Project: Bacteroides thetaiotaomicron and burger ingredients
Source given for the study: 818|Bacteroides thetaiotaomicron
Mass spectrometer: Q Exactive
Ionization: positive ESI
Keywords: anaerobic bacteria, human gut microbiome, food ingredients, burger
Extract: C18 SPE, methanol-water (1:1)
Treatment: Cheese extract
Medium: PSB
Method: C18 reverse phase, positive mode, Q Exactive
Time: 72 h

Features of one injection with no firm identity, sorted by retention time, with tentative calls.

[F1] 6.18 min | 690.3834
70.066 100 = C4H8N+
86.097 35 = C5H12N+
72.081 19 = C4H10N+
199.109 18 = C9H15N2O3+
171.113 10 = C8H15N2O2+
91.890 10
120.081 9 = C8H10N+
214.120 9 = C9H16N3O3+
143.118 7 = C7H15N2O+
91.885 7
617.586 7
490.504 6
213.216 6
104.045 6
188.988 6
70.960 5
Annotation: Tentative composition C33H52N7O9+.

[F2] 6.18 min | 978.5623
70.066 100 = C4H8N+
326.208 54
229.155 42 = C11H21N2O3+
226.119 32 = C10H16N3O3+
115.087 18 = C5H11N2O+
340.162 14
86.097 11 = C5H12N+
173.129 9 = C8H17N2O2+
126.055 6 = C6H8NO2+
198.124 6 = C9H16N3O2+
84.044 5 = C4H6NO+
857.259 4
887.442 4
87.055 4
195.114 4
98.060 3
Annotation: Tentative composition C45H76N11O13+.

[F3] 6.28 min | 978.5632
70.066 100 = C4H8N+
326.209 41
229.156 39 = C11H21N2O3+
226.119 29 = C10H16N3O3+
115.087 14 = C5H11N2O+
173.129 12 = C8H17N2O2+
86.097 11 = C5H12N+
340.162 11 = C14H22N5O5+
88.102 6
552.925 6
132.100 6
67.935 5
349.807 5
91.889 5
98.060 5 = C5H8NO+
Annotation: Tentative composition C45H76N11O13+.

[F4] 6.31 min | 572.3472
70.066 100 = C4H8N+
169.134 25 = C9H17N2O+
72.081 13 = C4H10N+
98.060 10 = C5H8NO+
197.129 7 = C10H17N2O2+
217.135 6
120.081 6 = C8H10N+
126.055 6 = C6H8NO2+
86.097 4 = C5H12N+
245.129 2
376.222 2
506.481 2
183.149 1
423.223 1
411.988 1
103.921 1
80.071 1
104.987 1
Annotation: [M+H]+ of C30H45N5O6; a weak lead is CC(C)CC(NC(=O)C(Cc1ccccc1)NC(=O)C1CCCN1C(=O)C1CCCN1C(=O)C(N)C(C)C)C(=O)O or something close to it. Likely class: Polypeptides.
Possible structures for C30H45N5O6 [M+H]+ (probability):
  CC(C)CC(NC(=O)C(Cc1ccccc1)NC(=O)C1CCCN1C(=O)C1CCCN1C(=O)C(N)C(C)C)C(=O)O 0.55
  none of these 0.45

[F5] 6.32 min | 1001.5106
70.066 100 = C4H8N+
136.076 31 = C8H10NO+
120.081 30 = C8H10N+
155.082 21 = C7H11N2O2+
230.114 18 = C9H16N3O4+
233.129 16 = C13H17N2O2+
183.149 13 = C10H19N2O+
261.124 10 = C14H17N2O3+
127.087 9 = C6H11N2O+
337.224 9 = C17H29N4O3+
245.129 7 = C14H17N2O2+
252.136 6
217.135 6
710.334 4
74.049 4
230.152 4
219.061 3
69.894 3
Annotation: [M+H]+ of C50H68N10O12; a weak lead is CCC(C)C(NC(=O)C1CCCN1C(=O)CNC(=O)C1CCCN1C(=O)C(Cc1ccccc1)NC(=O)C1CCCN1C(=O)C(N)Cc1ccc(O)cc1)C(=O)N1CCCC1C(=O)NC(CC(N)=O)C(=O)O or something close to it.
Possible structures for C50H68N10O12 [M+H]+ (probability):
  CCC(C)C(NC(=O)C1CCCN1C(=O)CNC(=O)C1CCCN1C(=O)C(Cc1ccccc1)NC(=O)C1CCCN1C(=O)C(N)Cc1ccc(O)cc1)C(=O)N1CCCC1C(=O)NC(CC(N)=O)C(=O)O 0.41
  none of these 0.59

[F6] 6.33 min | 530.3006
70.066 100 = C4H8N+
229.155 60 = C11H21N2O3+
127.087 37 = C6H11N2O+
155.082 20 = C7H11N2O2+
120.081 19 = C8H10N+
86.097 12 = C5H12N+
91.888 10
183.150 5 = C10H19N2O+
392.057 4
249.294 4
116.071 4 = C5H10NO2+
80.932 4
172.791 4
155.093 4
214.980 4
Annotation: [M+H]+ of C27H39N5O6; a weak lead is CCC(C)C(NC(=O)C1CCCN1C(=O)CNC(=O)C1CCCN1C(=O)C(N)Cc1ccccc1)C(=O)O or something close to it. Likely class: Polypeptides.
Possible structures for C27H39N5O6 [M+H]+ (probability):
  CCC(C)C(NC(=O)C1CCCN1C(=O)CNC(=O)C1CCCN1C(=O)C(N)Cc1ccccc1)C(=O)O 0.40
  CC(C)CC(NC(=O)C1CCCN1C(=O)CNC(=O)C1CCCN1C(=O)C(N)Cc1ccccc1)C(=O)O (in silico) 0.04
  none of these 0.56

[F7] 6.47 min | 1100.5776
70.065 100 = C4H8N+
136.076 36 = C8H10NO+
217.134 25 = C13H17N2O+
155.081 25 = C7H11N2O2+
183.149 22 = C10H19N2O+
235.144 19 = C13H19N2O2+
230.114 15 = C9H16N3O4+
245.129 10 = C14H17N2O2+
120.081 9 = C8H10N+
337.223 9
263.138 9
72.081 9 = C4H10N+
91.889 6
127.087 6 = C6H11N2O+
252.135 5 = C12H18N3O3+
240.170 3
365.218 3
360.191 3
169.133 3
213.088 3
115.087 2
55.055 2
68.897 2
312.096 2
82.925 2
133.859 2
71.945 2
Annotation: [M+H]+ of C55H77N11O13; a weak lead is CCC(C)C(NC(=O)C1CCCN1C(=O)CNC(=O)C1CCCN1C(=O)C(Cc1ccccc1)NC(=O)C1CCCN1C(=O)C(Cc1ccc(O)cc1)NC(=O)C(N)C(C)C)C(=O)N1CCCC1C(=O)NC(CC(N)=O)C(=O)O or something close to it. Likely class: Carboxylic acids and derivatives.
Possible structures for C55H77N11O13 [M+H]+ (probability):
  CCC(C)C(NC(=O)C1CCCN1C(=O)CNC(=O)C1CCCN1C(=O)C(Cc1ccccc1)NC(=O)C1CCCN1C(=O)C(Cc1ccc(O)cc1)NC(=O)C(N)C(C)C)C(=O)N1CCCC1C(=O)NC(CC(N)=O)C(=O)O 0.55
  none of these 0.45

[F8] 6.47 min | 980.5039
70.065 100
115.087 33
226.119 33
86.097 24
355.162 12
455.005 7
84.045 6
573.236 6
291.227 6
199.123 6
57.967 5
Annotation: Small ions: 115.087 C5H11N2O+, 86.097 C5H12N+, 84.045 C4H6NO+, 70.065 C4H8N+. No formula scored well. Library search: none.

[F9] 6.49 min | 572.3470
70.066 100 = C4H8N+
169.134 23 = C9H17N2O+
72.081 14 = C4H10N+
98.060 10 = C5H8NO+
86.097 9 = C5H12N+
126.055 7 = C6H8NO2+
197.129 7 = C10H17N2O2+
120.081 7 = C8H10N+
91.888 6
217.134 6 = C13H17N2O+
229.155 5 = C11H21N2O3+
245.129 2
279.168 2
185.833 2
270.822 2
121.089 2
404.710 2
319.024 2
122.920 2
Annotation: [M+H]+ of C30H45N5O6; a weak lead is CC(C)CC(NC(=O)C(Cc1ccccc1)NC(=O)C1CCCN1C(=O)C1CCCN1C(=O)C(N)C(C)C)C(=O)O or something close to it. Likely class: Polypeptides.
Possible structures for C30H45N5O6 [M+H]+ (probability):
  CC(C)CC(NC(=O)C(Cc1ccccc1)NC(=O)C1CCCN1C(=O)C1CCCN1C(=O)C(N)C(C)C)C(=O)O 0.54
  none of these 0.46

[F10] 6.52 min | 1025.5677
70.066 100 = C4H8N+
120.081 54 = C8H10N+
72.081 40 = C4H10N+
217.134 26 = C13H17N2O+
171.150 22 = C9H19N2O+
98.060 17 = C5H8NO+
126.055 15 = C6H8NO2+
91.886 9
245.132 7
55.055 7 = C4H7+
481.243 7
428.362 6
476.193 6
342.185 6
199.145 6 = C10H19N2O2+
535.820 6
168.029 6 = C7H6NO4+
600.939 6
53.896 5
64.001 5
168.952 5
Annotation: Tentative composition C50H77N10O13+. A better scan would help confirm this.

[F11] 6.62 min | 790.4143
70.066 100 = C4H8N+
120.081 38 = C8H10N+
136.076 33 = C8H10NO+
229.155 29 = C11H21N2O3+
155.081 14 = C7H11N2O2+
233.129 11 = C13H17N2O2+
127.087 9 = C6H11N2O+
217.134 6 = C13H17N2O+
286.176 5 = C13H24N3O4+
261.124 4 = C14H17N2O3+
383.230 3
183.150 3
86.097 2
621.319 2
91.887 2
316.115 2
539.584 2
540.655 2
275.860 2
234.100 2
76.078 1
Annotation: [M+H]+ of C41H55N7O9; a weak lead is CCC(C)C(NC(=O)C1CCCN1C(=O)CNC(=O)C1CCCN1C(=O)C(Cc1ccccc1)NC(=O)C1CCCN1C(=O)C(N)Cc1ccc(O)cc1)C(=O)O or something close to it.
Possible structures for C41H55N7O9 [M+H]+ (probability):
  CCC(C)C(NC(=O)C1CCCN1C(=O)CNC(=O)C1CCCN1C(=O)C(Cc1ccccc1)NC(=O)C1CCCN1C(=O)C(N)Cc1ccc(O)cc1)C(=O)O 0.70
  CC(C)CC(NC(=O)C1CCCN1C(=O)CNC(=O)C1CCCN1C(=O)C(Cc1ccccc1)NC(=O)C1CCCN1C(=O)C(N)Cc1ccc(O)cc1)C(=O)O (in silico) 0.03
  none of these 0.27

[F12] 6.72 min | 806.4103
70.066 100 = C4H8N+
217.134 14 = C13H17N2O+
120.081 13 = C8H10N+
199.108 13 = C9H15N2O3+
72.081 10 = C4H10N+
227.104 10 = C11H11N6+
141.103 9 = C7H13N2O+
277.118 6 = C14H17N2O4+
424.328 6
169.097 6 = C8H13N2O2+
381.651 5
490.405 5 = C34H52NO+
146.882 5
789.902 5
411.387 5
Annotation: [M+H]+ of C41H55N7O10; a weak lead is CC(N)C(=O)N1CCCC1C(=O)NC(Cc1ccccc1)C(=O)N1CCCC1C(=O)NC(CCC(=O)O)C(=O)NC(C(=O)NC(Cc1ccccc1)C(=O)O)C(C)C or something close to it.

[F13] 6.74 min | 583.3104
86.060 100 = C4H8NO+
302.171 98 = C13H24N3O5+
86.097 58 = C5H12N+
171.076 55 = C7H11N2O3+
143.082 46 = C6H11N2O2+
70.066 42 = C4H8N+
120.081 14 = C8H10N+
245.113 10 = C10H17N2O5+
136.075 9 = C8H10NO+
432.986 9
271.877 9
81.950 8
147.954 8
231.145 7 = C9H19N4O3+
70.069 7
72.081 7 = C4H10N+
53.954 6
Annotation: Tentative composition C26H43N6O9+.

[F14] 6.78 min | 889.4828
70.065 100 = C4H8N+
229.155 39 = C11H21N2O3+
136.076 28 = C8H10NO+
217.134 24 = C13H17N2O+
155.082 13 = C7H11N2O2+
235.145 12
263.140 8 = C14H19N2O3+
120.081 8 = C8H10N+
245.129 7 = C14H17N2O2+
127.087 7 = C6H11N2O+
72.081 7 = C4H10N+
383.228 6
286.176 6 = C13H24N3O4+
91.891 4
261.125 3
315.273 3
96.874 2
59.944 2
Annotation: [M+H]+ of C46H64N8O10; a weak lead is CCC(C)C(NC(=O)C1CCCN1C(=O)CNC(=O)C1CCCN1C(=O)C(Cc1ccccc1)NC(=O)C1CCCN1C(=O)C(Cc1ccc(O)cc1)NC(=O)C(N)C(C)C)C(=O)O or something close to it. Likely class: Carboxylic acids and derivatives.
Possible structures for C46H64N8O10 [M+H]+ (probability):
  CCC(C)C(NC(=O)C1CCCN1C(=O)CNC(=O)C1CCCN1C(=O)C(Cc1ccccc1)NC(=O)C1CCCN1C(=O)C(Cc1ccc(O)cc1)NC(=O)C(N)C(C)C)C(=O)O 0.23
  CCC(C)C(NC(=O)C1CCCN1C(=O)CNC(=O)C1CCCN1C(=O)C(Cc1ccccc1)NC(=O)C1CCCN1C(=O)C(NC(=O)C(N)Cc1ccc(O)cc1)C(C)C)C(=O)O (in silico) 0.03
  none of these 0.74

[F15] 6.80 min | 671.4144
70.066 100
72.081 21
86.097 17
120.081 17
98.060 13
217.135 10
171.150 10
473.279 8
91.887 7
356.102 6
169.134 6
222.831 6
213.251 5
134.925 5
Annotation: Small ions: 171.150 C9H19N2O+, 169.134 C9H17N2O+, 120.081 C8H10N+, 98.060 C5H8NO+, 86.097 C5H12N+, 72.081 C4H10N+, 70.066 C4H8N+. No formula scored well. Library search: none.

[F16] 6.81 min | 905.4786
70.066 100 = C4H8N+
120.081 91 = C8H10N+
217.134 27 = C13H17N2O+
227.103 27 = C10H15N2O4+
219.149 26 = C13H19N2O+
199.109 20 = C9H15N2O3+
91.888 17
141.103 15 = C7H13N2O+
247.146 12
344.185 12 = C18H24N4O3+•
169.098 11 = C8H13N2O2+
785.050 7
258.973 7
280.917 6
455.063 6
183.113 6 = C9H15N2O2+
429.298 6 = C23H37N6O2+
72.082 6 = C4H10N+
135.963 6
99.902 6
107.879 5
Annotation: Likely CC(NC(=O)C(NC(=O)C(N)Cc1ccccc1)C(C)C)C(=O)N1CCCC1C(=O)NC(Cc1ccccc1)C(=O)N1CCCC1C(=O)NC(CCC(=O)O)C(=O)NC(C(=O)O)C(C)C or a close isomer (C46H64N8O11, [M+H]+). Likely class: Carboxylic acids and derivatives.
Possible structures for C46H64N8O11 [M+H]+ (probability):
  CC(NC(=O)C(NC(=O)C(N)Cc1ccccc1)C(C)C)C(=O)N1CCCC1C(=O)NC(Cc1ccccc1)C(=O)N1CCCC1C(=O)NC(CCC(=O)O)C(=O)NC(C(=O)O)C(C)C 0.72
  none of these 0.28

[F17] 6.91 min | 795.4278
230.114 100 = C9H16N3O4+
86.097 78 = C5H12N+
70.066 66 = C4H8N+
213.087 14 = C9H13N2O4+
197.129 13 = C10H17N2O2+
72.081 9 = C4H10N+
84.045 7 = C4H6NO+
102.055 6 = C4H8NO2+
133.061 6 = C4H9N2O3+
547.697 5
116.070 5 = C5H10NO2+
Annotation: Ion C36H59N8O12+, likely [M+H]+ of C36H58N8O12; structure open.

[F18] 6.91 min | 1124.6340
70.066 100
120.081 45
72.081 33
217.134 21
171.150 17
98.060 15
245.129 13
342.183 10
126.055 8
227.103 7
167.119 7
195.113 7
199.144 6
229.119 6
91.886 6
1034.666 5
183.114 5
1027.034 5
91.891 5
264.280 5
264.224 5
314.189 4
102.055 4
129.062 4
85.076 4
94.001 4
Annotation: Small ions: 171.150 C9H19N2O+, 126.055 C6H8NO2+, 120.081 C8H10N+, 98.060 C5H8NO+, 72.081 C4H10N+, 70.066 C4H8N+. No formula scored well. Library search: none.

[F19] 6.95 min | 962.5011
70.066 100 = C4H8N+
227.103 24 = C10H15N2O4+
72.081 15 = C4H10N+
217.134 15 = C13H17N2O+
245.128 13 = C14H17N2O2+
120.081 13 = C8H10N+
199.108 12 = C9H15N2O3+
647.666 7
677.687 7
91.886 7
160.141 7
91.891 6
127.834 5
Annotation: Ion C48H68N9O12+, likely [M+H]+ of C48H67N9O12; structure open.
Possible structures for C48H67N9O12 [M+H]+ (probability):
  CC(NC(=O)C(N)C(C)C)C(=O)N1CCCC1C(=O)NC(Cc1ccccc1)C(=O)N1CCCC1C(=O)NC(CCC(=O)O)C(=O)NC(C(=O)NC(Cc1ccccc1)C(=O)NCC(=O)O)C(C)C (in silico) 0.10
  none of these 0.90
